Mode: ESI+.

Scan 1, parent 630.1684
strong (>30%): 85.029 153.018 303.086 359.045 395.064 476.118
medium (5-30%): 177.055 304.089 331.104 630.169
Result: Best ion formula, uncertain: C26H32NO17+. tR 2.8 min.
Peak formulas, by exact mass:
m/z 630.169 C26H32NO17+ precursor
m/z 476.118 C22H22NO11+
m/z 395.064 C10H19O16+
m/z 359.045 C10H15O14+
m/z 303.086 C16H15O6+
m/z 177.055 C10H9O3+
m/z 153.018 C7H5O4+
m/z 85.029 C4H5O2+

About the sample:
Source: Citrus sinensis
Instrument: maXis 4G
Preparation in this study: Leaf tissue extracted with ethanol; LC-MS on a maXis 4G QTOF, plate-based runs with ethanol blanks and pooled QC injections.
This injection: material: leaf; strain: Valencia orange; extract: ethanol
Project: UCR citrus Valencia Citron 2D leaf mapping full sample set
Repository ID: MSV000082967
